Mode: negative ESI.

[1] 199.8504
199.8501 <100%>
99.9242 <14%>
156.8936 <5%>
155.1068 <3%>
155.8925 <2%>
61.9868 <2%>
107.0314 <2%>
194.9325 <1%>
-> Reads as inorganic or metal-containing ion. Estimated probability 0.80. tR 18.9 min. Collision energy 21.5.

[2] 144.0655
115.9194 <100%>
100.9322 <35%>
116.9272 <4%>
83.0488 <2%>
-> Reads as inorganic or metal-containing ion. Estimated probability 0.80. tR 18.9 min. Collision energy 21.5.

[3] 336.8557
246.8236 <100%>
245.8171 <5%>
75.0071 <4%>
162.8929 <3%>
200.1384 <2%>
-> Reads as inorganic or metal-containing ion. Estimated probability 0.80. tR 18.9 min. Collision energy 21.5.

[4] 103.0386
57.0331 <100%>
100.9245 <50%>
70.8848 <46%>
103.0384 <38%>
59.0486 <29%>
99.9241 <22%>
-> Losses from the precursor: CH2O2 to 57.0331. The spectrum may be mixed. tR 18.9 min. Collision energy 21.5.

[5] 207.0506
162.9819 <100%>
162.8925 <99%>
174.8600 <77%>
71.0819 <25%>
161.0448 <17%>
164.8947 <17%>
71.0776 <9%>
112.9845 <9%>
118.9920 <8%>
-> Reads as inorganic or metal-containing ion. Estimated probability 0.80. The spectrum may be mixed. tR 18.9 min. Collision energy 21.5.

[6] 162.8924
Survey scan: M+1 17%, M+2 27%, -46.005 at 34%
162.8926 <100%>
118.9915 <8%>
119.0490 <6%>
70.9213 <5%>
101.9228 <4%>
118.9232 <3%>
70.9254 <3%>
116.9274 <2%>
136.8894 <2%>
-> Reads as inorganic or metal-containing ion. Estimated probability 0.80. tR 18.9 min. Collision energy 21.5.

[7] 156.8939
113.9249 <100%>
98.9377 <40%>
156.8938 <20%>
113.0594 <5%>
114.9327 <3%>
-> Reads as inorganic or metal-containing ion. Estimated probability 0.80. The spectrum may be mixed. tR 18.9 min. Collision energy 21.5.

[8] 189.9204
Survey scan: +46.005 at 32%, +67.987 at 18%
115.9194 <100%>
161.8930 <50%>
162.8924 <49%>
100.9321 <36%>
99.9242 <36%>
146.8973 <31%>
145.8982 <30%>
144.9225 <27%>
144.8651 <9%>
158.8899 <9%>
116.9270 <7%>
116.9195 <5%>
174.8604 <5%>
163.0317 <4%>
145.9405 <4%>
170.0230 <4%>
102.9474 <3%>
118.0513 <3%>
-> Reads as inorganic or metal-containing ion. Estimated probability 0.80. tR 18.9 min. Collision energy 21.5.

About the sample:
Sample origin: Solanum lycopersicum
MS platform: Thermo Q Exactive Plus Orbitrap
Study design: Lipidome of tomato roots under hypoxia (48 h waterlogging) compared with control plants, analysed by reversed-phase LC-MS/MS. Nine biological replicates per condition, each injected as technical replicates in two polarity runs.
Strain: Moneymaker
Method: C30 reversed phase, negative mode
Extract: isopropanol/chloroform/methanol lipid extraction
Material: roots
Treatment: hypoxia (48 h waterlogging)
Project: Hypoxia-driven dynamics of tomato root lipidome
